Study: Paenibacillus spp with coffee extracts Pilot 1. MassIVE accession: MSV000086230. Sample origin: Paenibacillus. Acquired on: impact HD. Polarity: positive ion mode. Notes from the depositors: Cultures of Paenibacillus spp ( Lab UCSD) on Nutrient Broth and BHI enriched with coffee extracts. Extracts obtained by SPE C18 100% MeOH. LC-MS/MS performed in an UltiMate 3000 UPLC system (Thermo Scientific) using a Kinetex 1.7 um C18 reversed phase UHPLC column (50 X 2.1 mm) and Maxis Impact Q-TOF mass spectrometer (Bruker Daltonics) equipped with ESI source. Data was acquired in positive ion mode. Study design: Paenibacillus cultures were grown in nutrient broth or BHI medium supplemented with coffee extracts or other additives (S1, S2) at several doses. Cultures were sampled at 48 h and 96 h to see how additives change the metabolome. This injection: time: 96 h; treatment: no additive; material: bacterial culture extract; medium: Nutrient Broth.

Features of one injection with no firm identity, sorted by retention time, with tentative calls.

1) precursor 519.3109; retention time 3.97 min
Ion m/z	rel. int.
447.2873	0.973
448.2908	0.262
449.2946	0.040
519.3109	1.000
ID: Ion C31H44NaO5+, likely [M+Na]+ of C31H44O5; structure open. Class: Prenol lipids. A better scan would help confirm this.

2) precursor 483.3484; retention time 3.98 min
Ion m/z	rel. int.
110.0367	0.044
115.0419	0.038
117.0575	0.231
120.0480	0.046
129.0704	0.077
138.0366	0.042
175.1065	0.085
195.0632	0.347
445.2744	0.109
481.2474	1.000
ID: Tentative composition C31H47O4+. A better scan would help confirm this. Some main peaks are unassigned, so the spectrum may be mixed.

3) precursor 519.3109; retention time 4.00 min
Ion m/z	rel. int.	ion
445.2705	0.048	C28H38NaO3+
447.2869	1.000	C28H40NaO3+
448.2903	0.244
449.2936	0.036
517.2941	0.056
519.3104	0.934	precursor
ID: Ion C31H44NaO5+, likely [M+Na]+ of C31H44O5; structure open. Class: Prenol lipids. A better scan would help confirm this.

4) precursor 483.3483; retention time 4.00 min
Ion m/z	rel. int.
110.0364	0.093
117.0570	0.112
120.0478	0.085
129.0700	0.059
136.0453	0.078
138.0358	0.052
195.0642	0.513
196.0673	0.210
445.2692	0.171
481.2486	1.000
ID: Tentative composition C31H47O4+. A better scan would help confirm this. Some main peaks are unassigned, so the spectrum may be mixed.

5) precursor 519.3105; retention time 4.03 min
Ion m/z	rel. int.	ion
445.2713	1.000	C28H38NaO3+
446.2733	0.255
447.2863	0.282	C28H40NaO3+
448.2907	0.074
517.2944	0.957
519.3083	0.276	precursor
ID: Ion C31H44NaO5+, likely [M+Na]+ of C31H44O5; structure open. Class: Prenol lipids.

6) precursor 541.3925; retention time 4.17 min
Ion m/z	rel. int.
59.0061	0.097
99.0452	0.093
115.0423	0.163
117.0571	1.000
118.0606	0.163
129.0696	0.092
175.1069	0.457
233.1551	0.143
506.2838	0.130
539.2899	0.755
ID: Fragments with one fitting formula: 129.0696 C10H9+.

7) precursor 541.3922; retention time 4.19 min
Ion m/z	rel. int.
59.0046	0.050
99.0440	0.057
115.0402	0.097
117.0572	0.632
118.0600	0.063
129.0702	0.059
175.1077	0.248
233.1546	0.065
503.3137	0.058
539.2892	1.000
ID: Fragments with one fitting formula: 129.0702 C10H9+, 99.0440 C5H7O2+.

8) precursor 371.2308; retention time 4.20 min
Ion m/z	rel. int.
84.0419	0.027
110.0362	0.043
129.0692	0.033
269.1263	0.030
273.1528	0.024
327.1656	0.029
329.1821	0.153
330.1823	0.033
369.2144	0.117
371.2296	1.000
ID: Tentative composition C20H32N2NaO3+.
